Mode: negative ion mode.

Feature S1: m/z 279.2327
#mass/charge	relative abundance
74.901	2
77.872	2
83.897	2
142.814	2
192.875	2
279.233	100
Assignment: Tentative composition C18H31O2-. tR 232 s. Energy setting: 40.

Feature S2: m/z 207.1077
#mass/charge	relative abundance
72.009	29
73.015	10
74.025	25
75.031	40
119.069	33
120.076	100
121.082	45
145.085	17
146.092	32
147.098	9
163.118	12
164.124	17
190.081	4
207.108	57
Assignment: Precursor loses CO2 to 163.118. tR 177 s. Energy setting: 40.

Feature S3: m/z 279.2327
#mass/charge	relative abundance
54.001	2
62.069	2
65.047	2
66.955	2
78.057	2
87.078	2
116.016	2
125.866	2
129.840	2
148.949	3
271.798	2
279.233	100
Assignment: Tentative composition C18H31O2-. tR 272 s. Energy setting: 40.

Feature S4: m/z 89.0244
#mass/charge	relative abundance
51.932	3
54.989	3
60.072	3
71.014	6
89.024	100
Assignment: Ion C3H5O3-, likely [M-H]- of C3H6O3; structure open. tR 272 s. Energy setting: 40.

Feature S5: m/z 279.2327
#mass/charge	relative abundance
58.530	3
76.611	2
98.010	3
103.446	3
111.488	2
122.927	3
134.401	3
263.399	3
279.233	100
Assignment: Tentative composition C18H31O2-. A better scan would help confirm this. tR 163 s. Energy setting: 40.

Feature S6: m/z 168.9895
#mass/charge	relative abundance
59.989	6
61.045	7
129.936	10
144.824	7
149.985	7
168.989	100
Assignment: Likely inorganic or metal-containing ion. (p = 0.65). tR 249 s. Energy setting: 40.

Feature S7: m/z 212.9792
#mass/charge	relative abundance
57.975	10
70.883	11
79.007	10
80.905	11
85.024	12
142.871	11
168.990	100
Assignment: Tentatively PFBA, O=C(O)C(F)(F)C(F)(F)C(F)(F)F (C4HF7O2, [M-H]-). Class: Alkyl halides. (p = 0.64). tR 250 s. Energy setting: 40.
Chance of each structure for C4HF7O2 [M-H]-: PFBA, O=C(O)C(F)(F)C(F)(F)C(F)(F)F: 64%; 2,3,3,3-tetrafluoro-2-(trifluoromethyl)propanoic acid, O=C(O)C(F)(C(F)(F)F)C(F)(F)F: 4%; not listed: 32%
Assigned peaks: 168.990: C3F7- (loss of CO2)

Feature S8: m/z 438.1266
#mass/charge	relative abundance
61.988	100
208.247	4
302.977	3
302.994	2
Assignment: Unassigned. tR 268 s. Energy setting: 40.

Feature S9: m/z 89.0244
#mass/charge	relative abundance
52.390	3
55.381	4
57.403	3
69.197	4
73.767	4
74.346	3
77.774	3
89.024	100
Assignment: Composition C3H5O3-; not identified further. A better scan would help confirm this. tR 226 s. Energy setting: 40.

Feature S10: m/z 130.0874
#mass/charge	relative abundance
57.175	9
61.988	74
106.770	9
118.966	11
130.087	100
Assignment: Composition C6H12NO2-; not identified further. A better scan would help confirm this. tR 187 s. Energy setting: 40.

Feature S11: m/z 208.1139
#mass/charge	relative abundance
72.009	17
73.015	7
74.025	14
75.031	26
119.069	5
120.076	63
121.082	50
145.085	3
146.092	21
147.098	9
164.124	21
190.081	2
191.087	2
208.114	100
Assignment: Precursor loses CO2 to 164.124. tR 179 s. Energy setting: 40.

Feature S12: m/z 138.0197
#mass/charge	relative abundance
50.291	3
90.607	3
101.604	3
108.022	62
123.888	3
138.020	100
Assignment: Composition C6H4NO3-; not identified further. A better scan would help confirm this. tR 293 s. Energy setting: 40.

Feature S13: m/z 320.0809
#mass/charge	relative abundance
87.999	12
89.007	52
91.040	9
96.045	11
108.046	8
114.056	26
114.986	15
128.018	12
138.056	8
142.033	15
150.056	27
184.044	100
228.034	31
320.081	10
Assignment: Candidate ion formulas, none certain: C12H18NO7S- (94% of fragment height). Top candidate: [M-H]- of C12H19NO7S. Under C12H18NO7S-: fragment formulas: 228.034 C9H10NO4S-, 184.044 C8H10NO2S-, 150.056 C8H8NO2-, 142.033 C6H8NOS-, 138.056 C7H8NO2-, 128.018 C5H6NOS-, 114.986 C4H3O2S-, 114.056 C5H8NO2-, 108.046 C6H6NO-, 96.045 C5H6NO-, 91.040 C3H7O3-, 89.007 C3H5OS-. tR 181 s. Energy setting: 40.

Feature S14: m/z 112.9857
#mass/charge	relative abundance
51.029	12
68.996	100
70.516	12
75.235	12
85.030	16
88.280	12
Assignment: Composition C2F3O2-; not identified further. Class: Carboxylic acids and derivatives. (p = 0.99). tR 259 s. Energy setting: 40.
Assigned peaks: 68.996: CF3- (loss of CO2)

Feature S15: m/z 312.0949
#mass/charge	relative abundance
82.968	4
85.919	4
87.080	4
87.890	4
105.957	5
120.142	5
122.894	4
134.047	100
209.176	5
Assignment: Tentative composition C11H14N5O6-. (p = 0.71). tR 173 s. Energy setting: 40.
Assigned peaks: 134.047: C5H4N5-

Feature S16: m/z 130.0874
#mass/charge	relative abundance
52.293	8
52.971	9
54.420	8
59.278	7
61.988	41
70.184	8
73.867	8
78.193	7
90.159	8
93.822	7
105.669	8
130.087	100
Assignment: Composition C6H12NO2-; not identified further. A better scan would help confirm this. tR 135 s. Energy setting: 40.

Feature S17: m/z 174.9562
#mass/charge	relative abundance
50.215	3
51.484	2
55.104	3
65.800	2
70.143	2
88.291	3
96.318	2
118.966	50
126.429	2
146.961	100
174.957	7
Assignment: Likely inorganic or metal-containing ion. A better scan would help confirm this. (p = 0.75). tR 137 s. Energy setting: 40.

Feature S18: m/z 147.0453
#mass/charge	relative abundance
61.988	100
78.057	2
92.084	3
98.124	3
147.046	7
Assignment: Tentative composition C9H7O2-. Some main peaks are unassigned, so the spectrum may be mixed. The spectrum may be mixed. tR 141 s. Energy setting: 40.

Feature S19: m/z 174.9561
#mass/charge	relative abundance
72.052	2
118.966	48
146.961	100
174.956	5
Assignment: Reads as calcium adduct ion (CaC3H3O6-). A better scan would help confirm this. (p = 0.87). tR 289 s. Energy setting: 40.

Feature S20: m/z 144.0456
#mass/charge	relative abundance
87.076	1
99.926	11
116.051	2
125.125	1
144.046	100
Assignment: Ion C9H6NO-, likely [M-H]- of C9H7NO; structure open. tR 303 s. Energy setting: 40.

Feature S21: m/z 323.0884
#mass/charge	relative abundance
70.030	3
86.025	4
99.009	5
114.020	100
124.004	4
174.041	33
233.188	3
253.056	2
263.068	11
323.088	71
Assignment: Candidate ion formulas, none certain: C14H15N2O7- (89% of fragment height). Top candidate: [M-H]- of C14H16N2O7. Under C14H15N2O7-: peaks explained: 263.068 C12H11N2O5-, 174.041 C6H8NO5-, 114.020 C4H4NO3-, 99.009 C4H3O3-, 86.025 C3H4NO2-. Precursor loses C2H4O2 to 263.068. tR 215 s. Energy setting: 40.

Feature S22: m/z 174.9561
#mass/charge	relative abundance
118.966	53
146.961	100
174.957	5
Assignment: Likely inorganic or metal-containing ion. A better scan would help confirm this. (p = 0.78). tR 243 s. Energy setting: 40.

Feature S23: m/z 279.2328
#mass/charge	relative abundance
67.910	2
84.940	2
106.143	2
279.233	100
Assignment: Tentative composition C18H31O2-. tR 188 s. Energy setting: 40.

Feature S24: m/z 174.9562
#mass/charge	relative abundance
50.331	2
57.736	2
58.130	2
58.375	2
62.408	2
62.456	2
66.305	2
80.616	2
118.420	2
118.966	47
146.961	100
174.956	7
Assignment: Likely inorganic or metal-containing ion. A better scan would help confirm this. (p = 0.76). tR 217 s. Energy setting: 40.

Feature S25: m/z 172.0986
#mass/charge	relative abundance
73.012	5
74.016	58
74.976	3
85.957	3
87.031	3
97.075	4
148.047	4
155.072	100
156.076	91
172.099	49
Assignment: Precursor loses NH3 to 155.072. tR 145 s. Energy setting: 40.

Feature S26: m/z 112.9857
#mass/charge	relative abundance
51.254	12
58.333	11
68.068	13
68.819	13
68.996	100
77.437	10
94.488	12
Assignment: Composition C2F3O2-; not identified further. Class: Carboxylic acids and derivatives. A better scan would help confirm this. (p = 0.98). tR 271 s. Energy setting: 40.
Assigned peaks: 68.996: CF3- (loss of CO2)

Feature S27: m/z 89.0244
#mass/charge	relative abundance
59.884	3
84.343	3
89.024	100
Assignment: Composition C3H5O3-; not identified further. A better scan would help confirm this. tR 186 s. Energy setting: 40.

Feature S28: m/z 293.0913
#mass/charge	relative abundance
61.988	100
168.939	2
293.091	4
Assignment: Candidate ion formulas, none certain: C10H18N2O6P- (48% of fragment height); C17H13N2O3- (48% of fragment height). tR 178 s. Energy setting: 40.

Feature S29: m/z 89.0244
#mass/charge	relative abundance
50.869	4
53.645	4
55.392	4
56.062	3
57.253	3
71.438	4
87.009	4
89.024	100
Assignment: Ion C3H5O3-, likely [M-H]- of C3H6O3; structure open. tR 139 s. Energy setting: 40.

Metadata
Organism or sample type: Mus musculus
Acquired on: Thermo Q Exactive HF hybrid Orbitrap
Study design: Metabolomics of mouse brown adipose tissue after two days of cold exposure compared with room-temperature controls. The design asks how acute cold changes the brown fat metabolome in wild-type mice.
Genotype: wild type
Treatment: room temperature control 23 C
Method: negative mode, BEH C18
Material: brown adipose tissue
Time: 2 days
Project: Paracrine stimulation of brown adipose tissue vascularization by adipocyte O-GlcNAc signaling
